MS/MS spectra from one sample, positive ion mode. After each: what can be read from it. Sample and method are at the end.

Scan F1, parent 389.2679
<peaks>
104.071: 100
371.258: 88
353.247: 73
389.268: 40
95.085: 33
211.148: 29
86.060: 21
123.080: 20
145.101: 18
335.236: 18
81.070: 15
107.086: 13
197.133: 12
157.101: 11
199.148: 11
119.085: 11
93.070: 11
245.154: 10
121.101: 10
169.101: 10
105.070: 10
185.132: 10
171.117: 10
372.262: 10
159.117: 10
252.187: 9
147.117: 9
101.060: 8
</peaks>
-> Best ion formula, uncertain: C24H37O4+. Class: Steroids and steroid derivatives. Confidence 0.76. RT = 3.6 min.
Assigned peaks: m/z 389.268 C24H37O4+ (precursor); m/z 371.258 C24H35O3+ (loss of H2O); m/z 353.247 C24H33O2+ (loss of 2 H2O); m/z 335.236 C24H31O+ (loss of 3 H2O); m/z 245.154 C16H21O2+; m/z 211.148 C16H19+; m/z 199.148 C15H19+; m/z 197.133 C15H17+; m/z 185.132 C14H17+; m/z 171.117 C13H15+; m/z 169.101 C13H13+; m/z 159.117 C12H15+; m/z 157.101 C12H13+; m/z 147.117 C11H15+; m/z 145.101 C11H13+; m/z 123.080 C8H11O+; m/z 121.101 C9H13+; m/z 119.085 C9H11+; m/z 107.086 C8H11+; m/z 105.070 C8H9+; m/z 101.060 C5H9O2+; m/z 95.085 C7H11+; m/z 93.070 C7H9+; m/z 81.070 C6H9+

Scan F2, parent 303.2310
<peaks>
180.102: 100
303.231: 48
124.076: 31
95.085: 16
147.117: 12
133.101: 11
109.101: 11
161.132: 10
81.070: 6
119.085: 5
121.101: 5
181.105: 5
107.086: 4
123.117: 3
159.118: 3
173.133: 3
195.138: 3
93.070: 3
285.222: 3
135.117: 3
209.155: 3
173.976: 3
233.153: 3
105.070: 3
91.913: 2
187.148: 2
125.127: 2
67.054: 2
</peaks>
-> Ion formula C20H31O2+; adduct and structure open. A better scan would help confirm this. Much of the strong signal is not assigned to this ion. RT = 3.7 min

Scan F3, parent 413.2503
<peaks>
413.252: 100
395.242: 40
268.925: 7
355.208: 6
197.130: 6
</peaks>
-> Best ion formula, uncertain: C20H38NaO7+. This ion alone may not settle the call. RT = 3.7 min

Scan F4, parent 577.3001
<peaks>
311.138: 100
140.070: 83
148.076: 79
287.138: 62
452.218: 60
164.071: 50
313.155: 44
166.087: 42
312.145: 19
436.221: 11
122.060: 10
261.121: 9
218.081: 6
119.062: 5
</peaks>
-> Best ion formula, uncertain: C32H41N4O6+. Confidence 0.58. RT = 3.7 min.
Assigned peaks: m/z 452.218 C25H30N3O5+; m/z 436.221 C25H30N3O4+; m/z 313.155 C18H21N2O3+; m/z 312.145 C15H22NO6+; m/z 311.138 C18H19N2O3+; m/z 287.138 C16H19N2O3+; m/z 218.081 C12H12NO3+; m/z 166.087 C9H12NO2+; m/z 164.071 C9H10NO2+; m/z 148.076 C9H10NO+; m/z 140.070 C7H10NO2+; m/z 122.060 C7H8NO+

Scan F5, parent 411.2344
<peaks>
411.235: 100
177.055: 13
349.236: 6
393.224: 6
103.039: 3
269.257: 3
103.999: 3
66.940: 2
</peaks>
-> Best ion formula, uncertain: C20H36NaO7+. A better scan would help confirm this. Confidence 0.69. RT = 3.7 min.
Assigned peaks: m/z 411.235 C20H36NaO7+ (precursor); m/z 393.224 C20H34NaO6+ (loss of H2O); m/z 349.236 C19H34NaO4+ (loss of CH2O3); m/z 177.055 C10H9O3+; m/z 103.039 C4H7O3+

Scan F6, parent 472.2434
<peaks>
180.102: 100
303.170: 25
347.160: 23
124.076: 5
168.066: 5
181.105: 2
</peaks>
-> Candidate ion formulas, none certain: C25H34N3O6+ 0.63. Top candidate: [M+H]+ of C25H33N3O6. If C25H34N3O6+: fragments: 347.160 C18H23N2O5+, 303.170 C17H23N2O3+, 180.102 C10H14NO2+, 168.066 C8H10NO3+, 124.076 C7H10NO+. RT = 3.8 min

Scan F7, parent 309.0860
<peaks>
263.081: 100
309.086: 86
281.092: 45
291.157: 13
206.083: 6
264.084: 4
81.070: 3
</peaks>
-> Likely Flazin, O=C(O)c1cc2c([nH]c3ccccc32)c(-c2ccc(CO)o2)n1 (C17H12N2O4, [M+H]+). Confidence 0.76. RT = 3.8 min.
Chance of each structure for C17H12N2O4 [M+H]+: Flazin, O=C(O)c1cc2c([nH]c3ccccc32)c(-c2ccc(CO)o2)n1 (0.76); something else (0.24)
Assigned peaks: m/z 309.086 C17H13N2O4+ (precursor); m/z 281.092 C16H13N2O3+ (loss of CO); m/z 263.081 C16H11N2O2+ (loss of CH2O2)

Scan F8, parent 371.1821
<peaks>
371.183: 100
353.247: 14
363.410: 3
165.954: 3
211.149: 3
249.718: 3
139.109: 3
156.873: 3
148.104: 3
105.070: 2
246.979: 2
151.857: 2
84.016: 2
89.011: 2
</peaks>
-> Best ion formula, uncertain: C20H28NaO5+. A better scan would help confirm this. RT = 3.8 min

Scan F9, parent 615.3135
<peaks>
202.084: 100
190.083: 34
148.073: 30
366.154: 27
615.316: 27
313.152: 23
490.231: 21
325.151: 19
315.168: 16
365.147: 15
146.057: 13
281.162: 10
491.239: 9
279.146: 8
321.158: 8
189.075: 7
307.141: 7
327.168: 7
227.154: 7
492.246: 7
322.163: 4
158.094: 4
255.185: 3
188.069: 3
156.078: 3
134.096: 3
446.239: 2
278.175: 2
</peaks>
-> Tentatively Urobilinogen, CCC1=C(C)C(Cc2[nH]c(Cc3[nH]c(CC4NC(=O)C(C)=C4CC)c(C)c3CCC(=O)O)c(CCC(=O)O)c2C)NC1=O (C33H44N4O6, [M+Na]+). Class: Tetrapyrroles and derivatives. Confidence 0.63. RT = 3.8 min.
Chance of each structure for C33H44N4O6 [M+Na]+: Urobilinogen, CCC1=C(C)C(Cc2[nH]c(Cc3[nH]c(CC4NC(=O)C(C)=C4CC)c(C)c3CCC(=O)O)c(CCC(=O)O)c2C)NC1=O (0.63); CCC1=C(C)C(Cc2[nH]c(Cc3[nH]c(CC4NC(=O)C(CC)=C4C)c(C)c3CCC(=O)O)c(CCC(=O)O)c2C)NC1=O (0.04); something else (0.33)
Assigned peaks: m/z 615.316 C33H44N4NaO6+ (precursor); m/z 492.246 C26H35N3NaO5+; m/z 490.231 C26H33N3NaO5+; m/z 365.147 C19H22N2NaO4+; m/z 327.168 C17H24N2NaO3+; m/z 321.158 C18H22N2NaO2+; m/z 315.168 C16H24N2NaO3+; m/z 313.152 C16H22N2NaO3+; m/z 281.162 C16H22N2NaO+; m/z 227.154 C15H19N2+; m/z 202.084 C10H13NNaO2+; m/z 190.083 C9H13NNaO2+; m/z 148.073 C7H11NNaO+; m/z 146.057 C7H9NNaO+

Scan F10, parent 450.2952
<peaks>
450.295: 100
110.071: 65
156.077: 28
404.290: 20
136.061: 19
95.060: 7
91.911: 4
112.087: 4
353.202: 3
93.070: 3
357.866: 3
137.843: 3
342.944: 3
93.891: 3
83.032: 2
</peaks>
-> C24H40N3O5+; most likely C24H39N3O5 as [M+H]+. No structure assigned. Class: Carboxylic acids and derivatives. A better scan would help confirm this. Confidence 0.73. RT = 3.9 min.
Assigned peaks: m/z 450.295 C24H40N3O5+ (precursor); m/z 404.290 C23H38N3O3+ (loss of CH2O2); m/z 156.077 C6H10N3O2+; m/z 112.087 C5H10N3+; m/z 110.071 C5H8N3+; m/z 95.060 C5H7N2+; m/z 93.070 C7H9+

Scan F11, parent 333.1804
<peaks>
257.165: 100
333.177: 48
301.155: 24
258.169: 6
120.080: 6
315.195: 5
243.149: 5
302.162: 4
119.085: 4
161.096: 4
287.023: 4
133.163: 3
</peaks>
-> Best ion formula, uncertain: C18H25N2O4+. Confidence 0.77. RT = 3.9 min.
Assigned peaks: m/z 301.155 C17H21N2O3+ (loss of CH4O); m/z 257.165 C16H21N2O+ (loss of C2H4O3); m/z 243.149 C15H19N2O+ (loss of C3H6O3); m/z 120.080 C8H10N+; m/z 119.085 C9H11+

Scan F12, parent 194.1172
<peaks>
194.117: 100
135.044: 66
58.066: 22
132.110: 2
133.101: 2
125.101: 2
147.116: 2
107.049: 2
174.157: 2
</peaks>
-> Tentatively (4-carboxyphenyl)methyl-trimethylazanium, C[N+](C)(C)Cc1ccc(C(=O)O)cc1 (C11H16NO2, [M]+). Confidence 0.57. RT = 3.9 min.
Chance of each structure for C11H16NO2 [M]+: (4-carboxyphenyl)methyl-trimethylazanium, C[N+](C)(C)Cc1ccc(C(=O)O)cc1 (0.57); (3-carboxyphenyl)methyl-trimethylazanium, C[N+](C)(C)Cc1cccc(C(=O)O)c1 (0.06); something else (0.37)
Assigned peaks: m/z 194.117 C11H16NO2+ (precursor); m/z 135.044 C8H7O2+ (loss of C3H9N); m/z 58.066 C3H8N+

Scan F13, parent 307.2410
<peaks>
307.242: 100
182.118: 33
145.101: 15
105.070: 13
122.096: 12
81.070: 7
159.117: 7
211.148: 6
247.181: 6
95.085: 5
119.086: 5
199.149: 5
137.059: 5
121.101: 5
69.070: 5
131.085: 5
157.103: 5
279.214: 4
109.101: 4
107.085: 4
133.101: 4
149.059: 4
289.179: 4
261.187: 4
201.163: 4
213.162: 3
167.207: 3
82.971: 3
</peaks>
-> Best ion formula, uncertain: C23H31+. Possibly formed in the source. Confidence 0.84. RT = 4.1 min.
Assigned peaks: m/z 307.242 C23H31+ (precursor); m/z 211.148 C16H19+ (loss of C7H12); m/z 201.163 C15H21+; m/z 159.117 C12H15+; m/z 145.101 C11H13+; m/z 133.101 C10H13+; m/z 131.085 C10H11+; m/z 121.101 C9H13+; m/z 119.086 C9H11+; m/z 109.101 C8H13+; m/z 107.085 C8H11+; m/z 105.070 C8H9+; m/z 95.085 C7H11+; m/z 81.070 C6H9+; m/z 69.070 C5H9+

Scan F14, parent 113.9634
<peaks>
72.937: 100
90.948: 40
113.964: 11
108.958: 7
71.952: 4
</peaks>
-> Probably not a sample metabolite as such: iron adduct ion, FeC2H4NO+. Confidence 0.97. RT = 4.1 min

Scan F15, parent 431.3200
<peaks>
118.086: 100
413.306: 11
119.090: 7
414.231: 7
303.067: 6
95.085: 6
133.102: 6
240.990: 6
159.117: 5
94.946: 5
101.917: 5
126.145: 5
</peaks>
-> Low-mass fragments fit 159.117 C12H15+, 133.102 C10H13+, 118.086 C5H12NO2+, 95.085 C7H11+. RT = 4.1 min

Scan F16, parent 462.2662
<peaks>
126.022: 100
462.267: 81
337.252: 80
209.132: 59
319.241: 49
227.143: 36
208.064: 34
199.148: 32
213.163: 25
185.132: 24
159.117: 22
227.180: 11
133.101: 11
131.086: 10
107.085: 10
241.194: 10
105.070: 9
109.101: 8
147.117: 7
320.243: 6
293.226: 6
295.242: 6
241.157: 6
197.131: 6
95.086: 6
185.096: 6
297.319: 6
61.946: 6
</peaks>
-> Best ion formula, uncertain: C26H40NO4S+. Confidence 0.64. RT = 4.1 min.
Assigned peaks: m/z 462.267 C26H40NO4S+ (precursor); m/z 337.252 C24H33O+; m/z 295.242 C22H31+; m/z 293.226 C22H29+; m/z 241.194 C18H25+; m/z 227.180 C17H23+; m/z 227.143 C16H19O+; m/z 213.163 C16H21+; m/z 209.132 C16H17+; m/z 208.064 C7H14NO4S+; m/z 199.148 C15H19+; m/z 185.132 C14H17+; m/z 185.096 C13H13O+; m/z 159.117 C12H15+; m/z 147.117 C11H15+; m/z 133.101 C10H13+; m/z 131.086 C10H11+; m/z 126.022 C2H8NO3S+; m/z 109.101 C8H13+; m/z 107.085 C8H11+; m/z 105.070 C8H9+; m/z 95.086 C7H11+

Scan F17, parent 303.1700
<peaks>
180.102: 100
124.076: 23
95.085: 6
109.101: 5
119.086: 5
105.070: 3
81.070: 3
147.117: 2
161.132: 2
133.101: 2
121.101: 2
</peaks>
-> Best ion formula, uncertain: C17H23N2O3+. Confidence 0.53. RT = 4.2 min.
Assigned peaks: m/z 180.102 C10H14NO2+; m/z 124.076 C7H10NO+; m/z 119.086 C9H11+; m/z 109.101 C8H13+; m/z 95.085 C7H11+

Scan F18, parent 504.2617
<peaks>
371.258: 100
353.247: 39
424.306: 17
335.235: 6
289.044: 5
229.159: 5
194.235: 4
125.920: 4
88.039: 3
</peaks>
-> Ion formula C24H42NO8S+; adduct and structure open. A better scan would help confirm this. RT = 4.2 min

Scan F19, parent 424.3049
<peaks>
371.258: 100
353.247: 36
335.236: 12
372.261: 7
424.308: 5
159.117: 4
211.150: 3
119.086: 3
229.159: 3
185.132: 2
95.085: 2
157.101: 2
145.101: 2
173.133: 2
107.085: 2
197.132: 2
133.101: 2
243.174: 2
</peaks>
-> [M+NH4]+ of C24H38O5; probably 3-Dehydrocholic acid, CC(CCC(=O)O)C1CCC2C3C(O)CC4CC(=O)CCC4(C)C3CC(O)C12C or a near isomer. Class: Steroids and steroid derivatives. Confidence 0.88. RT = 4.2 min.
Chance of each structure for C24H38O5 [M+NH4]+: 3-Dehydrocholic acid, CC(CCC(=O)O)C1CCC2C3C(O)CC4CC(=O)CCC4(C)C3CC(O)C12C (0.39); something else (0.61)
Assigned peaks: m/z 424.308 C24H42NO5+ (precursor); m/z 371.258 C24H35O3+ (loss of 2 H2O + NH3); m/z 353.247 C24H33O2+ (loss of H9NO3); m/z 335.236 C24H31O+ (loss of H11NO4)

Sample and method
Source: Mus musculus
Acquired on: Q Exactive
Time: day -1
Strain: C57BL/6N
Setting: chronic disruption of rhythms
Material: feces
Treatment: vehicle (borate-buffered saline)
Method: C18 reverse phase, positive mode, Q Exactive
Latitude and longitude as deposited: 40.10 N, 107.25 W
Social defeat: SD
Study: ONR Primary - Stool
Keywords: GNPS, stool, sleep, metabolomics
